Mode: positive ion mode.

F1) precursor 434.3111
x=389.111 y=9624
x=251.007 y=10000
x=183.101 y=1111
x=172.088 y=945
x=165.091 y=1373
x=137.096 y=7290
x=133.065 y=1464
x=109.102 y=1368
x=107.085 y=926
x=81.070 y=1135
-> Ion formula probably C22H44NO7+. This scan alone may not settle the call. Eluted at 10.6 min.

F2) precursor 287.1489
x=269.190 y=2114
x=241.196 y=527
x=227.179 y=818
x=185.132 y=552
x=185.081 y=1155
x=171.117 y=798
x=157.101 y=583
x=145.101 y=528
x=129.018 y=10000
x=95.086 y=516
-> Likely formula C14H22O6 ([M+H]+, ion C14H23O6+). Confidence 0.83. Eluted at 10.6 min.
Peak formulas, by exact mass: 95.086 C7H11+; 129.018 C5H5O4+; 145.101 C11H13+; 157.101 C12H13+; 171.117 C13H15+; 185.081 C9H13O4+

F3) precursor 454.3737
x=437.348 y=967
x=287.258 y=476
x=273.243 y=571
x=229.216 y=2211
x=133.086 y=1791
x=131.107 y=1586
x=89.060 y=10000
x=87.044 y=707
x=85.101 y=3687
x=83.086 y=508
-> [M+NH4]+ of C23H48O7; a weak lead is CCCCCCCCCCCOCCOCCOCCOCCOCCOCCO or something close to it. Likely class: Organooxygen compounds. Confidence 0.51. Eluted at 10.6 min.
Peak formulas, by exact mass: 83.086 C6H11+; 85.101 C6H13+; 87.044 C4H7O2+; 89.060 C4H9O2+; 131.107 C7H15O2+; 133.086 C6H13O3+; 229.216 C14H29O2+; 437.348 C23H49O7+

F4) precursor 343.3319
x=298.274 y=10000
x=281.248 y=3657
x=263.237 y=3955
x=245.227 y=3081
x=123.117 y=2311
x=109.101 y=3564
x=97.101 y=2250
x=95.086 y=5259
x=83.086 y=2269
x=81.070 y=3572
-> Neutral losses: C2H7N to 298.274. Small ions: 123.117 C9H15+, 109.101 C8H13+, 97.101 C7H13+, 95.086 C7H11+, 83.086 C6H11+, 81.070 C6H9+. Tentative formulas, best first: C20H43N2O2+, score 0.27. Eluted at 10.7 min.

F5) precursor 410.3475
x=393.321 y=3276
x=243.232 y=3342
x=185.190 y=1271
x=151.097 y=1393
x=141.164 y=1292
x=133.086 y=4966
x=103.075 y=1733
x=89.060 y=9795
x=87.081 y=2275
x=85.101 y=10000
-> [M+NH4]+ of C21H44O6; a weak lead is 2-[2-[2-[2-(2-undecoxyethoxy)ethoxy]ethoxy]ethoxy]ethanol, CCCCCCCCCCCOCCOCCOCCOCCOCCO or something close to it. Likely class: Organooxygen compounds. Confidence 0.51. Eluted at 10.7 min.
Peak formulas, by exact mass: 85.101 C6H13+; 87.081 C5H11O+; 103.075 C5H11O2+; 141.164 C10H21+; 151.097 C6H15O4+; 185.190 C12H25O+; 393.321 C21H45O6+

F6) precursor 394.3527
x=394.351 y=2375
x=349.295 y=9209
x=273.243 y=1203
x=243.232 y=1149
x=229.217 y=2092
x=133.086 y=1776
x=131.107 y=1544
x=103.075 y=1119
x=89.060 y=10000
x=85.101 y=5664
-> Likely formula C21H44O5 ([M+NH4]+, ion C21H48NO5+). This scan alone may not settle the call. Confidence 0.84. Eluted at 10.7 min.
Peak formulas, by exact mass: 85.101 C6H13+; 103.075 C5H11O2+; 131.107 C7H15O2+; 349.295 C19H41O5+; 394.351 C21H48NO5+ precursor

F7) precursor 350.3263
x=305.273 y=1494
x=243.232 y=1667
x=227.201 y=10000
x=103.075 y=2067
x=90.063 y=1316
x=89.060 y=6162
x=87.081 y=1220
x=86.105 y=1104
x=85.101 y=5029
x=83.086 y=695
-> Likely formula C19H40O4 ([M+NH4]+, ion C19H44NO4+). Much of the strong signal is not assigned to this ion. Eluted at 10.7 min.

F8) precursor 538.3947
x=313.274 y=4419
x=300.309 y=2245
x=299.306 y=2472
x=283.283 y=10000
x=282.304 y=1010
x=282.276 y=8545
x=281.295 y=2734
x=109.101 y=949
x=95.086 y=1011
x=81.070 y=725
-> Small ions: 109.101 C8H13+, 95.086 C7H11+, 81.070 C6H9+. Eluted at 10.7 min.

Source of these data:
Source given for the study: environmental samples
MS platform: Q Exactive
Study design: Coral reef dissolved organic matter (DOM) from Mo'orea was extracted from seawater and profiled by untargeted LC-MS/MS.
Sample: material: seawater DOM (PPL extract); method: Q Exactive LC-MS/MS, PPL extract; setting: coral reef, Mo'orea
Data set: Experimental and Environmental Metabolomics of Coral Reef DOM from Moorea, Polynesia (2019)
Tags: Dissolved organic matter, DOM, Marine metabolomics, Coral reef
